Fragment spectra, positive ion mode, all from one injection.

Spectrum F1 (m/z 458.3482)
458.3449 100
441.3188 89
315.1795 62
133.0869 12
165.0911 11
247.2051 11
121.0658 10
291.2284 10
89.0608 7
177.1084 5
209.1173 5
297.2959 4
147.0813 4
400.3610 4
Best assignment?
Tentative formulas, best first: C25H48NO6+, score 0.67. Top candidate: [M+NH4]+ of C25H44O6. Under C25H48NO6+: main product ions: 441.3188 C25H45O6+, 315.1795 C16H27O6+, 247.2051 C17H27O+, 209.1173 C12H17O3+, 165.0911 C10H13O2+. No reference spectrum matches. Eluted at 1.6 min.

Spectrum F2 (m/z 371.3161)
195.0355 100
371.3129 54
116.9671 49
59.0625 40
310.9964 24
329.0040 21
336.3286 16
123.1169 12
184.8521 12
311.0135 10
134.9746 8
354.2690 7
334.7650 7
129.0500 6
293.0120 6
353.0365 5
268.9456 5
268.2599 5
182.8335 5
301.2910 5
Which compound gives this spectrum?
Best ion formula, uncertain: C22H43O4+. The call may need more than this one scan. Some main peaks are unassigned, so the spectrum may be mixed. Eluted at 1.8 min.

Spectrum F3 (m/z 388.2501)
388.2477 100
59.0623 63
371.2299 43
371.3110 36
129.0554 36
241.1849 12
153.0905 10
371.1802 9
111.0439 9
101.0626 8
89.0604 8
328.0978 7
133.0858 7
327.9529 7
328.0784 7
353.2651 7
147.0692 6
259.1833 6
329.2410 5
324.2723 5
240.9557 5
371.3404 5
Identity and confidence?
By mass alone: 129.0554 C6H9O3+, 89.0604 C4H9O2+. No confident formula. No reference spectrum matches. Eluted at 2.2 min.

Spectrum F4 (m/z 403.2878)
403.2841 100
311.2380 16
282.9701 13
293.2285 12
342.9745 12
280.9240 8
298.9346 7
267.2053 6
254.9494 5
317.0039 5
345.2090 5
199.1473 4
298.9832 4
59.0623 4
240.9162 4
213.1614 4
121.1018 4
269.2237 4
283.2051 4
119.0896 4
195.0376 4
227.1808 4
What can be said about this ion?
By mass alone: 121.1018 C9H13+. No confident formula. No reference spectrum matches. Eluted at 2.2 min.

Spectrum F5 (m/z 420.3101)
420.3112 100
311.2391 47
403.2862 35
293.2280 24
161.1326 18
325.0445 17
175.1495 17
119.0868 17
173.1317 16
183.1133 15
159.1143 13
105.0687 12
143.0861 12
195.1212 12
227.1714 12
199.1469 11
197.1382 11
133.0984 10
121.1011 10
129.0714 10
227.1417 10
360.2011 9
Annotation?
Best ion formula, uncertain: C25H42NO4+. Eluted at 2.2 min.

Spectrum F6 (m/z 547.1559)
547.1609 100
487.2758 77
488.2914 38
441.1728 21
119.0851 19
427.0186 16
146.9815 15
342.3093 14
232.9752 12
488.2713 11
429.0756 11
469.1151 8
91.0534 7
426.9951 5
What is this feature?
By mass alone: 119.0851 C9H11+, 91.0534 C7H7+. No confident formula. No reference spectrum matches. Eluted at 2.4 min.

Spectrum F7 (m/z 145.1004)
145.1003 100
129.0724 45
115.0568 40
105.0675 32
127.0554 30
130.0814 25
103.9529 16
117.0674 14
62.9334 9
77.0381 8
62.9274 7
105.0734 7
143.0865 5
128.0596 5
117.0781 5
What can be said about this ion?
Best ion formula, uncertain: C11H13+. Some main peaks are unassigned, so the spectrum may be mixed. Eluted at 2.7 min.

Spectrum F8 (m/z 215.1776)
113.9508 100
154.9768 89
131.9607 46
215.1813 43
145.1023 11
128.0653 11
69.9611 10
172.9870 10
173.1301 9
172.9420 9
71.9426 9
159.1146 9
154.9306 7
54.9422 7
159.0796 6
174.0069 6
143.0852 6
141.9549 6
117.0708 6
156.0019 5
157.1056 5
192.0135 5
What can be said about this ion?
Best ion formula, uncertain: C16H23+. The call may need more than this one scan. Some main peaks are unassigned, so the spectrum may be mixed. Eluted at 2.8 min.

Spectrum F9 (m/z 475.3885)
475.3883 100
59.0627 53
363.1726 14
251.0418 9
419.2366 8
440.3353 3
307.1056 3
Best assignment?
The ion is C29H51N2O3+. This ion alone may not settle the call. Eluted at 3.3 min.

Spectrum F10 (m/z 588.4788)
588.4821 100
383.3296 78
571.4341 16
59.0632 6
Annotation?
Tentative formulas, best first: C40H62NO2+, score 0.11. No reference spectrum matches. Eluted at 4.2 min.

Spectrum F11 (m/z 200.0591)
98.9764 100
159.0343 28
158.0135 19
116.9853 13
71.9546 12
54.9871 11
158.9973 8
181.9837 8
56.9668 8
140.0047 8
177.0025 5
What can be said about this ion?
Reads as calcium adduct ion (CaC7H14NO3+). (p = 0.58). Eluted at 5.2 min.

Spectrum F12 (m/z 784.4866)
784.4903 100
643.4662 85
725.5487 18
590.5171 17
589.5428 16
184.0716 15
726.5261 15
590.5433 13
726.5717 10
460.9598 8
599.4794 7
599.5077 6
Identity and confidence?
Best ion formula, uncertain: C43H72NNaO8P+. Eluted at 5.2 min.

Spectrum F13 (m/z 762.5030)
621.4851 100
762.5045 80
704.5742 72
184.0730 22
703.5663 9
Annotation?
The ion is C43H73NO8P+. Eluted at 5.8 min.

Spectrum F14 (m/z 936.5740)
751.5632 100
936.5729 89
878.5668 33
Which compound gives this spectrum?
Best ion formula, uncertain: C54H83NO10P+. Eluted at 5.8 min.

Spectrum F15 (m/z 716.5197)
575.5011 100 "C37H67O4+"
184.0728 34 "C5H15NO4P+"
Annotation?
Best ion formula, uncertain: C39H75NO8P+. Class: Glycerophospholipids. (p = 0.87). Eluted at 6.4 min.

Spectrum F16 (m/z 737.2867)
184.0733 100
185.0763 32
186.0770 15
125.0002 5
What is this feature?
Tentative formulas, best first: C36H46N2NaO13+, score 0.09. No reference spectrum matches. Eluted at 6.6 min.

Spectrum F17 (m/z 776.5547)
413.3031 100
635.5379 87 "C43H71O3+"
184.0720 64 "C5H15NO4P+"
385.2731 56
387.2889 49 "C25H39O3+"
628.5378 44 "C41H72O4+•"
198.0898 39
364.2591 35 "C18H39NO4P+"
718.5846 26
390.2758 19 "C20H41NO4P+"
185.0764 18
392.2921 17
627.5380 17 "C44H69NO+•"
359.2556 16 "C23H35O3+"
416.2908 12 "C22H43NO4P+"
341.3005 12
536.3192 12
464.3024 8
294.3185 8
371.0972 7
716.4692 7
266.2810 7
What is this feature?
Best ion formula, uncertain: C45H79NO7P+. Class: Glycerophospholipids. (p = 0.89). Eluted at 7.0 min.

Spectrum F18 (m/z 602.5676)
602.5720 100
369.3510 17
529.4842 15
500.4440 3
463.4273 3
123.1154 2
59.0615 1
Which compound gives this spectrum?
Tentative formulas, best first: C36H76NO5+, score 0.12. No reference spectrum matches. Eluted at 7.4 min.

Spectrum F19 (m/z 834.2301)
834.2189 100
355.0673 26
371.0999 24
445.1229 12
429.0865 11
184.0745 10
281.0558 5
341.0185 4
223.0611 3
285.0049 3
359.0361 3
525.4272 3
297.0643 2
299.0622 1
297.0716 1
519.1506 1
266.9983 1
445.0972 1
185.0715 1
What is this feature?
Reads as siloxane background ion. (p = 0.95). Eluted at 7.5 min.

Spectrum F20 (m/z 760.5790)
760.5798 100 "C42H83NO8P+ (precursor)"
195.0360 28
184.0720 17 "C5H15NO4P+"
619.5643 4 "C40H75O4+"
548.5324 2
116.9671 2
758.1540 2
What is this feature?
Best ion formula, uncertain: C42H83NO8P+. (p = 0.54). Eluted at 7.5 min.

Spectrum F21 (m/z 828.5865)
828.5820 100 "C47H84NNaO7P+ (precursor)"
785.5435 13 "C45H79NaO7P+"
309.2763 7 "C18H38NaO2+"
687.5665 4 "C45H76NaO3+"
665.5875 2 "C45H77O3+"
793.6122 1
164.0123 1
768.5312 1 "C44H76NNaO6P+"
687.5453 1
825.9161 1
822.6381 1
517.2564 1
769.4733 1
769.5370 1
Identity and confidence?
Likely the lipid PE O-42:6 (C47H84NO7P, [M+Na]+). This ion alone may not settle the call. (p = 0.73). Eluted at 7.8 min.

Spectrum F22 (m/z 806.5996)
415.3188 100 "C27H43O3+"
392.2947 57 "C27H38NO+"
665.5697 54
387.2906 51 "C25H39O3+"
665.5986 32 "C42H82O3P+"
184.0697 31
788.5938 23 "C47H83NO6P+"
420.3196 19
307.2988 13 "C21H39O+"
748.5917 12
446.3411 10 "C24H49NO4P+"
294.3083 9
538.3734 8
121.0999 8
466.3204 7
607.5601 7
804.0358 5
What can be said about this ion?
Best ion formula, uncertain: C47H85NO7P+. (p = 0.80). Eluted at 7.9 min.

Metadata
Sample origin: Mus musculus
Material: Retina
Genotype: db/m control
Method: positive ion mode
Health: control
Project: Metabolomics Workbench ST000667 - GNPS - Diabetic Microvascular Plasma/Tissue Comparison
